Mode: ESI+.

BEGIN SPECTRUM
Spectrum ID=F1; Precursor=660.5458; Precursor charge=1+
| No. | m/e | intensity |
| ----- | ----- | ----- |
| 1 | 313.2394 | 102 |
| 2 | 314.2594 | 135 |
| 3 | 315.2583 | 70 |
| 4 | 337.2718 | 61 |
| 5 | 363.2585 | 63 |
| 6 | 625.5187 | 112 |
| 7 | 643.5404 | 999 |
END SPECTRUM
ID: Reads as inorganic or metal-containing ion. Confidence 0.80. RT = 3459 s

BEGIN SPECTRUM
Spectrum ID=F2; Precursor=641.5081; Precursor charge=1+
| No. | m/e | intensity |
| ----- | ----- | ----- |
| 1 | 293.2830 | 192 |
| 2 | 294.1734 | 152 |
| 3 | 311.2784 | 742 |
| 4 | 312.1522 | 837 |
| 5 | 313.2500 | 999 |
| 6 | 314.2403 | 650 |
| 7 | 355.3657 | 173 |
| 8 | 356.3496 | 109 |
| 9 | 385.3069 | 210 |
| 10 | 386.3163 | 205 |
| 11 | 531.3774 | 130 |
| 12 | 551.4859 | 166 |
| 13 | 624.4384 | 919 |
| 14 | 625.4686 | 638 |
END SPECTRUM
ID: Best ion formula, uncertain: C41H69O5+. This scan alone may not settle the call. Some main peaks are unassigned, so the spectrum may be mixed. RT = 3464 s

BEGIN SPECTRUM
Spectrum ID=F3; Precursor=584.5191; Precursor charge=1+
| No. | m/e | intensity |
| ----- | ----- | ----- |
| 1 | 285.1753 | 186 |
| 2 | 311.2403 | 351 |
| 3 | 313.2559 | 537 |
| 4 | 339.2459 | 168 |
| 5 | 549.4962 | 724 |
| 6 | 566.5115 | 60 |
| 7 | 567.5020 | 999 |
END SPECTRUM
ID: Best ion formula, uncertain: C35H70NO5+. Some main peaks are unassigned, so the spectrum may be mixed. RT = 3469 s

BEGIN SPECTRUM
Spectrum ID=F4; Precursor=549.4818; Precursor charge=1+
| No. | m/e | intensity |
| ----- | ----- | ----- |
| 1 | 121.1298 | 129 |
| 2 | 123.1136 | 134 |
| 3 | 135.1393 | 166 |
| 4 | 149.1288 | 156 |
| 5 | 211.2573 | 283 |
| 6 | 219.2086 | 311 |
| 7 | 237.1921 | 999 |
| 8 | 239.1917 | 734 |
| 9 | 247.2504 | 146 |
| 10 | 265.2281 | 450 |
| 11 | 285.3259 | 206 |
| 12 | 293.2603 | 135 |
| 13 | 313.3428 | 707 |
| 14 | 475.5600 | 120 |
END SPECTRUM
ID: Composition C35H65O4+; not identified further. This scan alone may not settle the call. Some main peaks are unassigned, so the spectrum may be mixed. RT = 3470 s

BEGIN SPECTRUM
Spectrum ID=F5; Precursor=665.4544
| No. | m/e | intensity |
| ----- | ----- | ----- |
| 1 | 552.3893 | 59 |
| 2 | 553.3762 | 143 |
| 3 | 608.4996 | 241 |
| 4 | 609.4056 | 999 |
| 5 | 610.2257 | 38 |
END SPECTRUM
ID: Best ion formula, uncertain: C42H64O4P+. The selected precursor is its M+2 isotope peak. Confidence 0.61. RT = 3484 s

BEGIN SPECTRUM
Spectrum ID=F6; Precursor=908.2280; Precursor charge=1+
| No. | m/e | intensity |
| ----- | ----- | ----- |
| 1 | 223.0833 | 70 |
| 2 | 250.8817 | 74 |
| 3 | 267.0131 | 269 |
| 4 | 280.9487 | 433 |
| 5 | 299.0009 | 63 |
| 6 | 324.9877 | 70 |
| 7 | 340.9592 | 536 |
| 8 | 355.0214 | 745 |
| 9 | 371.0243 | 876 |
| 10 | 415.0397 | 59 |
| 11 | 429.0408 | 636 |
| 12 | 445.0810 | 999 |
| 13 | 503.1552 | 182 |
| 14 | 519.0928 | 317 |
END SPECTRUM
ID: Reads as siloxane background ion. This scan alone may not settle the call. Confidence 0.93. RT = 3505 s

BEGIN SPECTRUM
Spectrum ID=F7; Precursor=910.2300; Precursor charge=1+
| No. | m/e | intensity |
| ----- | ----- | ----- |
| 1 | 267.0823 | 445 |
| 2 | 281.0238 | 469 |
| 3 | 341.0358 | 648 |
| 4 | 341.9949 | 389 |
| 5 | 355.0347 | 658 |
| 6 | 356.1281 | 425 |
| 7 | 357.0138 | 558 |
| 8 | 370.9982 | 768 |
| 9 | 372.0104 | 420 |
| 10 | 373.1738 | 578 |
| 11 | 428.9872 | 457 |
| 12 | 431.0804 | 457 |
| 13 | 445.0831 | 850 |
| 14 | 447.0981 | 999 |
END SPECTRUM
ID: Reads as siloxane background ion. This scan alone may not settle the call. Confidence 0.93. RT = 3508 s

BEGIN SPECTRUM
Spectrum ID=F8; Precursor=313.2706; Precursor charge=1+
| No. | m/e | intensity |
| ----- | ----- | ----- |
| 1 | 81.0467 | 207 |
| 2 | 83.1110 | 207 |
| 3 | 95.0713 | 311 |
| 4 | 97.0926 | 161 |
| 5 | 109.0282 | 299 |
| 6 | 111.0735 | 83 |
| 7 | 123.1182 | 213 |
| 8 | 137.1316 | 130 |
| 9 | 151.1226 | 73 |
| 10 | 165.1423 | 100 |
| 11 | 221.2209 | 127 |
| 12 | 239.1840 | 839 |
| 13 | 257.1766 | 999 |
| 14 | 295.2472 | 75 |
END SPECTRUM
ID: Composition C19H37O3+; not identified further. This scan alone may not settle the call. Some main peaks are unassigned, so the spectrum may be mixed. RT = 3508 s

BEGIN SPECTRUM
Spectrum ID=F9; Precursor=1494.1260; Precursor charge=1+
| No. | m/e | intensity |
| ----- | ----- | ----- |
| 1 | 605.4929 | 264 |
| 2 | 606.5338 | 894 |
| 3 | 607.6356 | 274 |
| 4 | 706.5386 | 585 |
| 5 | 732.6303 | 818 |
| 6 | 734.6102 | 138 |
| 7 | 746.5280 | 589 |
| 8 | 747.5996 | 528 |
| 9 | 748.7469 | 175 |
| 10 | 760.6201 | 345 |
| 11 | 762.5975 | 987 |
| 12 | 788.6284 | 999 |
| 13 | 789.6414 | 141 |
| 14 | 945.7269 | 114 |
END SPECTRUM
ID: Best ion formula, uncertain: C80H164N2NaO16P2+. This ion alone may not settle the call. Some main peaks are unassigned, so the spectrum may be mixed. RT = 3510 s

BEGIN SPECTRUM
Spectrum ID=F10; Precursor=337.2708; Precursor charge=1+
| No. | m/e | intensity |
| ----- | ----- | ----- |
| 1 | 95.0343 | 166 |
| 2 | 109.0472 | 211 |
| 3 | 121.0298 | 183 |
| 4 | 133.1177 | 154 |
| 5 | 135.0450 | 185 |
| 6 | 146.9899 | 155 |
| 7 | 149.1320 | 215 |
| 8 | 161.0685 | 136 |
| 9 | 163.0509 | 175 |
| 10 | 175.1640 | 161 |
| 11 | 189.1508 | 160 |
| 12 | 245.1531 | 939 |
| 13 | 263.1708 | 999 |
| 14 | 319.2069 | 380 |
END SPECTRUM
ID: Composition C21H37O3+; not identified further. This scan alone may not settle the call. Some main peaks are unassigned, so the spectrum may be mixed. RT = 3510 s

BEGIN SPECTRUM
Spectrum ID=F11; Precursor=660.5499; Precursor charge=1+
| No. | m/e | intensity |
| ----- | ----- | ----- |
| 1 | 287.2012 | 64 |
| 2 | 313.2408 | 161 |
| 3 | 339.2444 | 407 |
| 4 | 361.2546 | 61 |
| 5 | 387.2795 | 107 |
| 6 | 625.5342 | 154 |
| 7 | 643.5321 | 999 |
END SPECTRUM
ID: Composition C41H74NO5+; not identified further. This scan alone may not settle the call. RT = 3512 s

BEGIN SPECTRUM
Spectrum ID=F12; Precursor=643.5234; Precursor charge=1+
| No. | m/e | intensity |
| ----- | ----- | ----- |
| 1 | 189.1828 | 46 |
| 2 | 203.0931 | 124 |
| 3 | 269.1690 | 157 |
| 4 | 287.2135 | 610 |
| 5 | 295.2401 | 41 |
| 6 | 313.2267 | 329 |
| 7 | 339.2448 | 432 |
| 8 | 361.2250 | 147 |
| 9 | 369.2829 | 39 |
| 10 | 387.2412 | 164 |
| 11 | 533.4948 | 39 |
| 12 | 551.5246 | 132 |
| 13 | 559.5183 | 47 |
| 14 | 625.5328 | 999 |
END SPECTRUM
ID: Composition C41H71O5+; not identified further. This scan alone may not settle the call. Some main peaks are unassigned, so the spectrum may be mixed. RT = 3518 s

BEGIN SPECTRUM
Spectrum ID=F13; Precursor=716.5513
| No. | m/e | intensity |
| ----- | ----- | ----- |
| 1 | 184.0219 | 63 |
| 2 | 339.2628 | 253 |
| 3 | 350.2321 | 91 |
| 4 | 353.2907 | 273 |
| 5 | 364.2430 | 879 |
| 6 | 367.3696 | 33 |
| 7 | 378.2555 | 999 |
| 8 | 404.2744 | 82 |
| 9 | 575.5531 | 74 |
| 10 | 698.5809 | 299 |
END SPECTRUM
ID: Best ion formula, uncertain: C40H79NO7P+. Confidence 0.69. RT = 3521 s.
Annotated peaks: 339.2628 = C17H40O4P+; 350.2321 = C20H32NO4+

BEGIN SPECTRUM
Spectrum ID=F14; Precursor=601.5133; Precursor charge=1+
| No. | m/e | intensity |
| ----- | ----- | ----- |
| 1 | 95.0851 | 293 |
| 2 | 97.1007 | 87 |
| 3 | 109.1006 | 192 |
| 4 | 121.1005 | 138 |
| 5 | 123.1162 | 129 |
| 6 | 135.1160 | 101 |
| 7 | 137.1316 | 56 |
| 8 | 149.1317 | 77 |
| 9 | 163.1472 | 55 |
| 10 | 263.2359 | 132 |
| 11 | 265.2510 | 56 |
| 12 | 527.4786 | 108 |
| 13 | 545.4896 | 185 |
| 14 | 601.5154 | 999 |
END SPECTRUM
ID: C39H69O4+; most likely C39H70O5 as [M+H-H2O]+. No structure assigned. Confidence 0.85. RT = 3523 s.
Annotated peaks: 95.0851 = C7H11+; 97.1007 = C7H13+; 109.1006 = C8H13+; 121.1005 = C9H13+; 123.1162 = C9H15+; 135.1160 = C10H15+; 137.1316 = C10H17+; 149.1317 = C11H17+; 163.1472 = C12H19+; 263.2359 = C18H31O+; 265.2510 = C18H33O+; 527.4786 = C36H63O2+ (loss of C3H6O2); 545.4896 = C36H65O3+ (loss of C3H4O); 601.5154 = C39H69O4+ (precursor)

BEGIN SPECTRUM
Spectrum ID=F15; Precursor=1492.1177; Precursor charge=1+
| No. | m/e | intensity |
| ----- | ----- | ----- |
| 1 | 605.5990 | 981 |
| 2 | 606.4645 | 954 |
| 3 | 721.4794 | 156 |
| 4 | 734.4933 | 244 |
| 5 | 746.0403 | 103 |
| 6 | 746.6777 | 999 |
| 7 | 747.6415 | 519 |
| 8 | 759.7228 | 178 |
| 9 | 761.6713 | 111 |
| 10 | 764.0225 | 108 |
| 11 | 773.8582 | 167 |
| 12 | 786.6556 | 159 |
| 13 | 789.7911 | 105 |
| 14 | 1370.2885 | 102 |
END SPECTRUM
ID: Best ion formula, uncertain: C82H161N2O16P2+. This ion alone may not settle the call. Some main peaks are unassigned, so the spectrum may be mixed. RT = 3526 s

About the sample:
Organism: Mus musculus
Strain: C57BL/6J
Material: lung
Method: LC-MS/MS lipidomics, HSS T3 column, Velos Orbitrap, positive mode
Study: Lipidomics reveals dramatic lipid compositional changes in the maturing postnatal lung
Keywords: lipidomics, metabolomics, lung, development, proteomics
